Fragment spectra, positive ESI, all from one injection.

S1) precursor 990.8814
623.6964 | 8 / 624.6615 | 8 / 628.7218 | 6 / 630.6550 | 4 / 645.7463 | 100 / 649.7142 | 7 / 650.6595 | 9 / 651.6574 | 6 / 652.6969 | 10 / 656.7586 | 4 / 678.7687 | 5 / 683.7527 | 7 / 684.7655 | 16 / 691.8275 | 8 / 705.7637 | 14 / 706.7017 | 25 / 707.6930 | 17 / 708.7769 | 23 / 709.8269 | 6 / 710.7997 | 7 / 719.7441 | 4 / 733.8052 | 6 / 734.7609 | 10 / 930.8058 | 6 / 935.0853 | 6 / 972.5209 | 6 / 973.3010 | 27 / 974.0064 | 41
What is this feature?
Tentative composition C65H116NO5+. A better scan would help confirm this. It comes off at 72.9 min.

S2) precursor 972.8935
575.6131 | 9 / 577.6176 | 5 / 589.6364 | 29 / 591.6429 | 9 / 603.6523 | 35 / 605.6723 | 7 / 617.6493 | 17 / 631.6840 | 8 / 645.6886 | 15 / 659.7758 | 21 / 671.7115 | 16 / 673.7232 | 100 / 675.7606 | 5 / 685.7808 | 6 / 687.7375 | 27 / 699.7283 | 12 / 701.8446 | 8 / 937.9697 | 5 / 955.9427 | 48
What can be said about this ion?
Tentative composition C62H118NO6+. It comes off at 73.0 min.
Fragment ions: m/z 575.6131 C40H79O+ | m/z 645.6886 C45H89O+ | m/z 673.7232 C47H93O+ | m/z 687.7375 C48H95O+

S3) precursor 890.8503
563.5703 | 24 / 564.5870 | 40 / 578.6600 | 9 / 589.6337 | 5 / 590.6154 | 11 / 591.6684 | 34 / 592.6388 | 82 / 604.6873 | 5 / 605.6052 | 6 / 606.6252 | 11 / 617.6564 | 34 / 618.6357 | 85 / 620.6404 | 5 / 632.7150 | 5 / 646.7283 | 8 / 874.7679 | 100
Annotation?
Tentative composition C57H112NO5+. It comes off at 73.0 min.

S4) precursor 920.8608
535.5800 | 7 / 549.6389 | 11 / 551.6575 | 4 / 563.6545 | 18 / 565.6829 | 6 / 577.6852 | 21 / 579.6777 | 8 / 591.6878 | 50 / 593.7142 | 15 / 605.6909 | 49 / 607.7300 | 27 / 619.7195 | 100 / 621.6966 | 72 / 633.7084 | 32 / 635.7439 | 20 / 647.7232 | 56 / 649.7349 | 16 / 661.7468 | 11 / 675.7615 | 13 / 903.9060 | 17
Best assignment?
Tentative composition C58H114NO6+. It comes off at 73.0 min.

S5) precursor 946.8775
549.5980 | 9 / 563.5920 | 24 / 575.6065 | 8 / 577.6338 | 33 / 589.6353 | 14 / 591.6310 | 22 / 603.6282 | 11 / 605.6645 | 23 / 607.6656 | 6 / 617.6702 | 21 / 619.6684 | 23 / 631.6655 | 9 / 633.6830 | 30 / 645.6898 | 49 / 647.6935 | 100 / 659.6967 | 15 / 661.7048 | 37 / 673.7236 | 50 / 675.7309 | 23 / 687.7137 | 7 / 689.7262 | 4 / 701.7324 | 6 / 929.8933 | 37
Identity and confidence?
Tentative composition C60H116NO6+. It comes off at 73.0 min.

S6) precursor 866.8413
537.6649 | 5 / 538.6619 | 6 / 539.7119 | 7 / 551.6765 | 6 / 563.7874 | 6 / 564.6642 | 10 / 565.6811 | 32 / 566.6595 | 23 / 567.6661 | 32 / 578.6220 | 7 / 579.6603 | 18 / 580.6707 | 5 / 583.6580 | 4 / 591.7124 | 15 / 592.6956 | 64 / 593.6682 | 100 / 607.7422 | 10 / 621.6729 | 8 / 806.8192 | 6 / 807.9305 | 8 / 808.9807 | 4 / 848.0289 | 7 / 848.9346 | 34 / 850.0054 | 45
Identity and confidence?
Tentative composition C55H110NO5+. The selected precursor is its M+2 isotope peak. It comes off at 73.0 min.

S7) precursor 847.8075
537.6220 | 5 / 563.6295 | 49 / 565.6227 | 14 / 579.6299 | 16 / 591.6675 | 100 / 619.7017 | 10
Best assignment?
Tentative composition C55H107O5+. A better scan would help confirm this. It comes off at 73.1 min.

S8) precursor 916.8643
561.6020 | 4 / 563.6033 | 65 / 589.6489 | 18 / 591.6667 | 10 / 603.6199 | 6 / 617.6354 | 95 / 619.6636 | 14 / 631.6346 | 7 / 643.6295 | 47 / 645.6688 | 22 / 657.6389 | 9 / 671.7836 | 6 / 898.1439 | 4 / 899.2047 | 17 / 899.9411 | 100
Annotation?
Tentative composition C59H114NO5+. A better scan would help confirm this. It comes off at 73.1 min.

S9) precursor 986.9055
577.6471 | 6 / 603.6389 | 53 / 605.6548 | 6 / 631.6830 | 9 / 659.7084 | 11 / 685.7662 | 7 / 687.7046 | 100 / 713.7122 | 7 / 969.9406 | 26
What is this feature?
Ion C63H120NO6+, likely [M+NH4]+ of C63H116O6; structure open. Likely class: Glycerolipids. A better scan would help confirm this. It comes off at 73.1 min.
Fragment ions: m/z 659.7084 C46H91O+ | m/z 687.7046 C47H91O2+

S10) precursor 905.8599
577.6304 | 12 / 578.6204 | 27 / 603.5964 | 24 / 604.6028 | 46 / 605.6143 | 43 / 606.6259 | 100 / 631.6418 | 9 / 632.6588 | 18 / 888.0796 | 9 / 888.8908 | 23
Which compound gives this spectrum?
Tentative composition C57H113N2O5+. A better scan would help confirm this. It comes off at 73.1 min.

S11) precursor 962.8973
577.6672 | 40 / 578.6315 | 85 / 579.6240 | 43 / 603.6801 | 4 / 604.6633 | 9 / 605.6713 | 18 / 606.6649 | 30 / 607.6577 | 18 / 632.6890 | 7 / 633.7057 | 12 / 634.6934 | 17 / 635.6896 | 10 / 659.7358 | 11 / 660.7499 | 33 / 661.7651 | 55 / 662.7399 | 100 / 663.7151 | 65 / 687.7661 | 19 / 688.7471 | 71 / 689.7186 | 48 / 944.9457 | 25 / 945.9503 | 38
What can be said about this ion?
Tentative composition C61H118NO6+. The selected precursor is its M+2 isotope peak. It comes off at 73.2 min.

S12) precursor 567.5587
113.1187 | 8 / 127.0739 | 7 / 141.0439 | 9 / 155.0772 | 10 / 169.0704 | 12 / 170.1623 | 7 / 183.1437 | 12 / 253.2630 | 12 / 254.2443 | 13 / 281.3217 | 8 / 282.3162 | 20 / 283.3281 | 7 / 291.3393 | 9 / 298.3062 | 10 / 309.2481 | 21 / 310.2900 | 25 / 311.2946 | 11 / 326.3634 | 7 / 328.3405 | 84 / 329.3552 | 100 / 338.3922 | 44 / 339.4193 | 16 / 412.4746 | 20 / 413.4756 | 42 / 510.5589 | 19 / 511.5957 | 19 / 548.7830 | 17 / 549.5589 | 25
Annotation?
Tentative composition C39H71N2+. A better scan would help confirm this. It comes off at 73.2 min.

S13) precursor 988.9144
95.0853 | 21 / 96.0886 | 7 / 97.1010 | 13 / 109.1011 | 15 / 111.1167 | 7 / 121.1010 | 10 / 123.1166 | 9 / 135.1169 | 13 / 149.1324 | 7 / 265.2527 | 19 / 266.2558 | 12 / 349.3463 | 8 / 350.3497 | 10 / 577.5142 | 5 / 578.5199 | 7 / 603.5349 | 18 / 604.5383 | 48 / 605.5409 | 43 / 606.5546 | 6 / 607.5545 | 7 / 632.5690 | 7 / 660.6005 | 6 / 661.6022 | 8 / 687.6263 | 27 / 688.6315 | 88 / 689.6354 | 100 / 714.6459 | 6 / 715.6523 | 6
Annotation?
Tentative composition C63H120NO6+. The selected precursor is its M+2 isotope peak. It comes off at 73.2 min.

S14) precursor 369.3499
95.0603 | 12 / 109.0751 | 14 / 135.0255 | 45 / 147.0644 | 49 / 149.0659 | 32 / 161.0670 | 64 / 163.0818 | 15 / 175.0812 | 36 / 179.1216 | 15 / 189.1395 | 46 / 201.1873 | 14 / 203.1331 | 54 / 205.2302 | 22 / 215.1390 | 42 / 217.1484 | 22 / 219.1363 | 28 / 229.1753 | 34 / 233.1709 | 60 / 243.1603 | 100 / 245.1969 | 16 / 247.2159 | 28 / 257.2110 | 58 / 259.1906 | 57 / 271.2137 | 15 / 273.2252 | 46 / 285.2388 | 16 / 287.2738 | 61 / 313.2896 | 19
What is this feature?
The ion is C27H45+. A better scan would help confirm this. Some main peaks are unassigned, so the spectrum may be mixed. It comes off at 73.3 min.

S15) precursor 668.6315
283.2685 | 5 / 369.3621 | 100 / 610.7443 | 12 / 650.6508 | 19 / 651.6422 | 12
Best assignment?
Tentative composition C45H82NO2+. It comes off at 73.3 min.

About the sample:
Species: Homo sapiens
MS platform: LTQ Orbitrap Velos
Method: lipidomics, positive mode
Time: 0 hours
Material: Calu-3 2B4 cells
Treatment: MERS-CoV expressing RFP infection
Project: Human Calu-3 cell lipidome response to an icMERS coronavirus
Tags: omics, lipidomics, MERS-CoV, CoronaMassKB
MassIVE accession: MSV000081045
